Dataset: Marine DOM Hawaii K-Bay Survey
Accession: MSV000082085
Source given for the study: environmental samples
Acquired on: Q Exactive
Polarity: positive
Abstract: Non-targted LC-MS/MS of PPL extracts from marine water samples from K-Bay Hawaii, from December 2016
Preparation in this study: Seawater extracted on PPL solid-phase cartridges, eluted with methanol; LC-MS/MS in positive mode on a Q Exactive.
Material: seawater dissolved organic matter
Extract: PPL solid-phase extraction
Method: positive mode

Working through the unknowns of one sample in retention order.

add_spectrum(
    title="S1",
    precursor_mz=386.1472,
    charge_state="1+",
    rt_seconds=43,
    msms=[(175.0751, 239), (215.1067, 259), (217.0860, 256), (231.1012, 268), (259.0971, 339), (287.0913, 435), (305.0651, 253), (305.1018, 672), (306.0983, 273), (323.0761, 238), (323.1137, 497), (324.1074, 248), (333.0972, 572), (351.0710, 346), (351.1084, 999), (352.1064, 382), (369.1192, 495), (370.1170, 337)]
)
Unassigned.

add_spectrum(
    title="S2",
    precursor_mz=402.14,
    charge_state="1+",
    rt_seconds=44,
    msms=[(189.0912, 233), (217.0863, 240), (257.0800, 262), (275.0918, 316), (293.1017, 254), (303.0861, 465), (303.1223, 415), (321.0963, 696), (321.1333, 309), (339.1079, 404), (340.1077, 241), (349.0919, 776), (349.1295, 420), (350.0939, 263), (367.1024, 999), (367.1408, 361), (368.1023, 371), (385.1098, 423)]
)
Not annotated.

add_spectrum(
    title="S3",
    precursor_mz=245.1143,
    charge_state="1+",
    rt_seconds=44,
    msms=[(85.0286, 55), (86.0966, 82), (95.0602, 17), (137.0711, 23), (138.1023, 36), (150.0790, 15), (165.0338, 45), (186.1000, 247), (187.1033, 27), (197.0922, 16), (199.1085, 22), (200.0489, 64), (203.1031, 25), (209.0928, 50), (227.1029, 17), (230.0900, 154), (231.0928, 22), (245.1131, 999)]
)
Low-mass fragments fit 138.1023 C7H12N3+, 137.0711 C7H9N2O+, 95.0602 C5H7N2+, 86.0966 C5H12N+, 85.0286 C4H5O2+. Possible markers: 86.0966 (leucine or isoleucine immonium).

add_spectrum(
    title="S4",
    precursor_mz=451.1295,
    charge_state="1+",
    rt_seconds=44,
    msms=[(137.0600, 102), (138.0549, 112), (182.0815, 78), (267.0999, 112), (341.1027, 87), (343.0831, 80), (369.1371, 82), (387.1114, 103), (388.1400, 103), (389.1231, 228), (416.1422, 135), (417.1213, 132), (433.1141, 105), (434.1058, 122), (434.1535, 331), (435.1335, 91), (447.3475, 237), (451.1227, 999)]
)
No annotation.

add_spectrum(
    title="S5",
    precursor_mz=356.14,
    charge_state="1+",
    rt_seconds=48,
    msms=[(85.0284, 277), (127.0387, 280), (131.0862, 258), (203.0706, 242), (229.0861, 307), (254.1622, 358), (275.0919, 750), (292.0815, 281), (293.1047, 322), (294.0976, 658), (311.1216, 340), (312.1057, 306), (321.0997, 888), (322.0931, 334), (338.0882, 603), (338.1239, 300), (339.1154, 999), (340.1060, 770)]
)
Low-mass fragments fit 131.0862 C10H11+, 85.0284 C4H5O2+.

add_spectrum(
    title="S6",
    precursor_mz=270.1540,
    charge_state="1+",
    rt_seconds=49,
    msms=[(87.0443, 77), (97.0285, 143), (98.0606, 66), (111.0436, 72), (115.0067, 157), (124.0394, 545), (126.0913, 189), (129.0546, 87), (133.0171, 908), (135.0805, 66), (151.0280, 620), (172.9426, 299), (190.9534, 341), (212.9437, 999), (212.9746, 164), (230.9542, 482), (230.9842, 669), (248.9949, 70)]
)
Low-mass fragments fit 98.0606 C5H8NO+, 97.0285 C5H5O2+, 87.0443 C4H7O2+.

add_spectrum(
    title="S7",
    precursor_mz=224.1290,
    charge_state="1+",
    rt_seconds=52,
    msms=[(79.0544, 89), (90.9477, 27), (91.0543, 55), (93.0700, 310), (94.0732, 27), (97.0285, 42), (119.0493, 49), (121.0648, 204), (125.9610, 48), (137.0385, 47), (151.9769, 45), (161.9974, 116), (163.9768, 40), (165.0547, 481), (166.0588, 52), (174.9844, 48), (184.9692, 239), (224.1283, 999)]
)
Low-mass fragments fit 93.0700 C7H9+, 91.0543 C7H7+, 79.0544 C6H7+.

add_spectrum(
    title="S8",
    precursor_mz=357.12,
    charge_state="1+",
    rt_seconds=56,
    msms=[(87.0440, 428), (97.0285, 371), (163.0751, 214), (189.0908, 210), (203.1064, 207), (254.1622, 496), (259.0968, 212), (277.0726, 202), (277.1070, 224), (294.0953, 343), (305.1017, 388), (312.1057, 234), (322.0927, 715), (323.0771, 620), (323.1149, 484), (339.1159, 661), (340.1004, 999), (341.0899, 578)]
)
Low-mass fragments fit 97.0285 C5H5O2+, 87.0440 C4H7O2+.

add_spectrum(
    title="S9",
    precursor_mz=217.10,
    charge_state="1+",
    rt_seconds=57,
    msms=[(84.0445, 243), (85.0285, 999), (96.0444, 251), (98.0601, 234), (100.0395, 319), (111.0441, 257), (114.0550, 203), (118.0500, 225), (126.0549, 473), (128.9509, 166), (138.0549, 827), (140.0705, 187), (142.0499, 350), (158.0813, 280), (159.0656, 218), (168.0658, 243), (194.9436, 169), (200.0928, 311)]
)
Low-mass fragments fit 114.0550 C5H8NO2+, 111.0441 C6H7O2+, 100.0395 C4H6NO2+, 85.0285 C4H5O2+, 84.0445 C4H6NO+. Possible markers: 84.0445 (glutamate or glutamine fragment).

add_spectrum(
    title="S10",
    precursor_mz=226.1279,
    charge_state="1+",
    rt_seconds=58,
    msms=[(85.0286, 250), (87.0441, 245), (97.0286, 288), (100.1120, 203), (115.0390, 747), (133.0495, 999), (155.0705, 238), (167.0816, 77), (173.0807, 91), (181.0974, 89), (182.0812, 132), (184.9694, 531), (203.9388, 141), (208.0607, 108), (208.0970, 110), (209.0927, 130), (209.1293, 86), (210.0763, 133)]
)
Unassigned.

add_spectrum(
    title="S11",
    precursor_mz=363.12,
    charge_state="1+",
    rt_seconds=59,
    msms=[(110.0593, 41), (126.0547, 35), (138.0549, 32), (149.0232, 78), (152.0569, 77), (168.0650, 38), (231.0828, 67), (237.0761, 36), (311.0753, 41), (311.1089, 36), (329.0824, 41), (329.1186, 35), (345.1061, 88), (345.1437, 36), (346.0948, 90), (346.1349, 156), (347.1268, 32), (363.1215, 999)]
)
No annotation.

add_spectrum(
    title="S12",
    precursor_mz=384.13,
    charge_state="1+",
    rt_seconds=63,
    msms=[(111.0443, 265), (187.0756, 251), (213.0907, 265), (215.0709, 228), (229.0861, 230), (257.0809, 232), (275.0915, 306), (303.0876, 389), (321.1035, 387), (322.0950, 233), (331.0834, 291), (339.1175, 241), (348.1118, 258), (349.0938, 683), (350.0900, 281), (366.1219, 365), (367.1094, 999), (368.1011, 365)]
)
Low-mass fragments fit 111.0443 C6H7O2+.

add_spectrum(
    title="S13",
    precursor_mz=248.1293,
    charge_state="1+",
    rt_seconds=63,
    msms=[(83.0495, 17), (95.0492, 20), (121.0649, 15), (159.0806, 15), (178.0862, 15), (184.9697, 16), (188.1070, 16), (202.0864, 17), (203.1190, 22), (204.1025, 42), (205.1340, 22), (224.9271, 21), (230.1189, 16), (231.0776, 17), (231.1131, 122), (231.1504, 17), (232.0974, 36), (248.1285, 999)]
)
Low-mass fragments fit 83.0495 C5H7O+.

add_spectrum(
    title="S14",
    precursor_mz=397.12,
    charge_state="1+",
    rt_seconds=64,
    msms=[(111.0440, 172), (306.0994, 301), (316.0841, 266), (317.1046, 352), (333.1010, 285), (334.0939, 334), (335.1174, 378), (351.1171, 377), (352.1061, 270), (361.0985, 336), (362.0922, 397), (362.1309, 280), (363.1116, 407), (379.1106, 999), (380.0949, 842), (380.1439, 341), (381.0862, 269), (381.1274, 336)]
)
No confident match or formula.

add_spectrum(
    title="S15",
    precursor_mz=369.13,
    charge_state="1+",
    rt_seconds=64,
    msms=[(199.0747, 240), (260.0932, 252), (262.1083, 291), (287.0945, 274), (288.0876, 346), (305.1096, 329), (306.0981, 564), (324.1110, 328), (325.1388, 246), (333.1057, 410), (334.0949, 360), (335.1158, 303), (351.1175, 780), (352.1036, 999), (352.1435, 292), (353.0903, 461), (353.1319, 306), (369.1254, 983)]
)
No confident match or formula.
